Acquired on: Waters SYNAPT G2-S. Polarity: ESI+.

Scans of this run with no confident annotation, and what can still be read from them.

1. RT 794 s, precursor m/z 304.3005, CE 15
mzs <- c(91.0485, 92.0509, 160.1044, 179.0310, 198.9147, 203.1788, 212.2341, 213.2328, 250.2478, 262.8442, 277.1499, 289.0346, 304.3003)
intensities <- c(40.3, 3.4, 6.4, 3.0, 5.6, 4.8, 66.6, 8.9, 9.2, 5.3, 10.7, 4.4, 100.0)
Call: Likely Benzododecinium, CCCCCCCCCCCC[N+](C)(C)Cc1ccccc1 or a close isomer (C21H38N, [M]+).

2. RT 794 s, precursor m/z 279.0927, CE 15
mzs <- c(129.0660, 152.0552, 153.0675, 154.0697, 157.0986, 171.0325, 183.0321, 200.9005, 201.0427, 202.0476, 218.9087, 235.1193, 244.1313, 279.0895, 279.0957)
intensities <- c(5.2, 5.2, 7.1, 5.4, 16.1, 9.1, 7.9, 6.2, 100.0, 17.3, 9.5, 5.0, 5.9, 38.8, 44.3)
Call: C18H16OP+; most likely C18H15OP as [M+H]+. No structure assigned. Some main peaks are unassigned, so the spectrum may be mixed.

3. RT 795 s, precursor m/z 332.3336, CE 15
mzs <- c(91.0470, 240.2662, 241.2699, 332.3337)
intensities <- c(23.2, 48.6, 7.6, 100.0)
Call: Likely Benzyl-dimethyl-tetradecylammonium, CCCCCCCCCCCCCC[N+](C)(C)Cc1ccccc1 or a close isomer (C23H42N, [M]+). This scan alone may not settle the call.
Possible structures for C23H42N [M]+ (probability): Benzyl-dimethyl-tetradecylammonium, CCCCCCCCCCCCCC[N+](C)(C)Cc1ccccc1: 90%; other: 10%
Peak formulas, by exact mass: 240.2662 = C16H34N+ loss of C7H8; 332.3337 = C23H42N+ precursor

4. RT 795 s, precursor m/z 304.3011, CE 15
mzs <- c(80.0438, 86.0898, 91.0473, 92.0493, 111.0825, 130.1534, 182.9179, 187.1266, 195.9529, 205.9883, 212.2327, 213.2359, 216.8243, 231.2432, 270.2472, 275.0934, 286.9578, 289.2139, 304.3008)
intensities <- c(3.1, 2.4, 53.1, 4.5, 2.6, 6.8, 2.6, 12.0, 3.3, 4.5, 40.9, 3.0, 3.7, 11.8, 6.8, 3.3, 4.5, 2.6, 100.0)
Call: The ion is C21H38N+. This scan alone may not settle the call.

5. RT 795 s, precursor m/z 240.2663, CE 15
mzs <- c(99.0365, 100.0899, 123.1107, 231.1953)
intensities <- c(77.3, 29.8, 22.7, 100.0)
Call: The ion is C16H34N+. May be an in-source fragment. Some main peaks are unassigned, so the spectrum may be mixed.

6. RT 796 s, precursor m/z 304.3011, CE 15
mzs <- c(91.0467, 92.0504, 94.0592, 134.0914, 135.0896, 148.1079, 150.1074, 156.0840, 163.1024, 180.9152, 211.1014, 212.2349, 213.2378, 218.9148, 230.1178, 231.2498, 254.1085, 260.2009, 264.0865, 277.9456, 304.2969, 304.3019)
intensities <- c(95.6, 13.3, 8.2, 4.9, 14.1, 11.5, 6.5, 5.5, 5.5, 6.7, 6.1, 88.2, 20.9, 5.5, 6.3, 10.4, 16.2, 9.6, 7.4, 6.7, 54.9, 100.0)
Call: The ion is C21H38N+. This scan alone may not settle the call.

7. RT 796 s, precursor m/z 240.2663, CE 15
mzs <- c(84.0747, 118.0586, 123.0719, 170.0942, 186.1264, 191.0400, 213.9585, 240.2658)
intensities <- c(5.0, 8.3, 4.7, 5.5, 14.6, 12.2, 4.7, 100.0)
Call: The ion is C16H34N+. May be an in-source fragment.

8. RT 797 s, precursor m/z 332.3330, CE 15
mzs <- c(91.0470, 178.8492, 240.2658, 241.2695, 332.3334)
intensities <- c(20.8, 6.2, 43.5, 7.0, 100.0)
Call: Likely Benzyl-dimethyl-tetradecylammonium, CCCCCCCCCCCCCC[N+](C)(C)Cc1ccccc1 or a close isomer (C23H42N, [M]+). Class: Benzene and substituted derivatives. This scan alone may not settle the call.
Possible structures for C23H42N [M]+ (probability): Benzyl-dimethyl-tetradecylammonium, CCCCCCCCCCCCCC[N+](C)(C)Cc1ccccc1: 89%; other: 11%
Peak formulas, by exact mass: 240.2658 = C16H34N+ loss of C7H8; 332.3334 = C23H42N+ precursor

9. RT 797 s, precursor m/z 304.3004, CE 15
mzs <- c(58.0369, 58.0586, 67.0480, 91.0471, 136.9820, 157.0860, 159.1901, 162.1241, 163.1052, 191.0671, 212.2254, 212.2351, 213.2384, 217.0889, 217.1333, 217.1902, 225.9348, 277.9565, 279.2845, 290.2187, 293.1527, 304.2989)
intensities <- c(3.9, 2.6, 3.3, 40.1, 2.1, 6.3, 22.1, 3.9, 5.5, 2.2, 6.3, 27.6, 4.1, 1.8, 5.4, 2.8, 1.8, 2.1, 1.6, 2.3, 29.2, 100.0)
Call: The ion is C21H38N+. This scan alone may not settle the call.

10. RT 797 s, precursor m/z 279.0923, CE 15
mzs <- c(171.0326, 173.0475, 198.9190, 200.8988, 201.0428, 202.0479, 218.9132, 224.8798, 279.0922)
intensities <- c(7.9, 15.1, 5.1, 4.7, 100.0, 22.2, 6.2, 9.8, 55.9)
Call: [M+H]+ of C18H15OP, probably Triphenylphosphine oxide, O=P(c1ccccc1)(c1ccccc1)c1ccccc1. Some main peaks are unassigned, so the spectrum may be mixed.

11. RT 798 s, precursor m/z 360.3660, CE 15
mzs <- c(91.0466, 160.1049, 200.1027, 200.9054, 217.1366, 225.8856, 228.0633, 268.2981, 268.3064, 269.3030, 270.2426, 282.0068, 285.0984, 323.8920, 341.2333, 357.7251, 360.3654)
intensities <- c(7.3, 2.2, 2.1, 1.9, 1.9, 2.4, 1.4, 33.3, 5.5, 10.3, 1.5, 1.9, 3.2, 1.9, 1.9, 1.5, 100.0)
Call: [M]+ of C25H46N; a weak lead is Cetalkonium, CCCCCCCCCCCCCCCC[N+](C)(C)Cc1ccccc1 or something close to it. This scan alone may not settle the call.
Possible structures for C25H46N [M]+ (probability): Cetalkonium, CCCCCCCCCCCCCCCC[N+](C)(C)Cc1ccccc1: 56%; other: 44%
Peak formulas, by exact mass: 268.2981 = C18H38N+ loss of C7H8

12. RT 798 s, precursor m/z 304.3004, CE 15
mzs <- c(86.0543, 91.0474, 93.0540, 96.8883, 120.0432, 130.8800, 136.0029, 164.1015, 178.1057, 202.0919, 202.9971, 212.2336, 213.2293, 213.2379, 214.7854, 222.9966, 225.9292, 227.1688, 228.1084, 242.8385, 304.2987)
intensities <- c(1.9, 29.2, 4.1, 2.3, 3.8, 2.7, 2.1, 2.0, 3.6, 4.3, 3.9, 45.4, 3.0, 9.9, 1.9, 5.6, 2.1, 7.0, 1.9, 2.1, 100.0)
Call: Best ion formula, uncertain: C21H38N+. This scan alone may not settle the call.

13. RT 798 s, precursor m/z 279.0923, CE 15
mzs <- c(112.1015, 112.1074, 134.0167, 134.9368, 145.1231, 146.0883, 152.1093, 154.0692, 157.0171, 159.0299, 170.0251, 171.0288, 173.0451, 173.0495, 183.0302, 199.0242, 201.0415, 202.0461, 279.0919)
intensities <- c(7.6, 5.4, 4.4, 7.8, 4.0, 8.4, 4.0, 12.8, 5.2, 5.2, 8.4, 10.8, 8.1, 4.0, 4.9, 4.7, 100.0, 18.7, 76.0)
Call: Tentatively Triphenylphosphine oxide, O=P(c1ccccc1)(c1ccccc1)c1ccccc1 (C18H15OP, [M+H]+). Some main peaks are unassigned, so the spectrum may be mixed.

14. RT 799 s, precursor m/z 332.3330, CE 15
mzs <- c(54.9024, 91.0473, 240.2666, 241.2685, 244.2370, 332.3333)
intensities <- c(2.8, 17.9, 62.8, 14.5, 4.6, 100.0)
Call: Likely Benzyl-dimethyl-tetradecylammonium, CCCCCCCCCCCCCC[N+](C)(C)Cc1ccccc1 or a close isomer (C23H42N, [M]+). This scan alone may not settle the call.
Possible structures for C23H42N [M]+ (probability): Benzyl-dimethyl-tetradecylammonium, CCCCCCCCCCCCCC[N+](C)(C)Cc1ccccc1: 90%; other: 10%
Peak formulas, by exact mass: 240.2666 = C16H34N+ loss of C7H8; 332.3333 = C23H42N+ precursor

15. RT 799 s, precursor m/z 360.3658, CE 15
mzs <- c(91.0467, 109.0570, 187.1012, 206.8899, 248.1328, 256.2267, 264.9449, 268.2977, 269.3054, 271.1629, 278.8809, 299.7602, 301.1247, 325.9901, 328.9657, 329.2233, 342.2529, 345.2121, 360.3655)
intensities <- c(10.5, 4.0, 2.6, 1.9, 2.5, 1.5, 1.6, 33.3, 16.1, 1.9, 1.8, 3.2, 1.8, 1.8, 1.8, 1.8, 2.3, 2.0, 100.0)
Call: [M]+ of C25H46N; a weak lead is Cetalkonium, CCCCCCCCCCCCCCCC[N+](C)(C)Cc1ccccc1 or something close to it. This scan alone may not settle the call.
Possible structures (probability): Cetalkonium, CCCCCCCCCCCCCCCC[N+](C)(C)Cc1ccccc1 as [M]+: 58%; N-benzyloctadecan-1-amine, CCCCCCCCCCCCCCCCCCNCc1ccccc1 as [M+H]+: 3%; other: 39%
Peak formulas, by exact mass: 268.2977 = C18H38N+ loss of C7H8
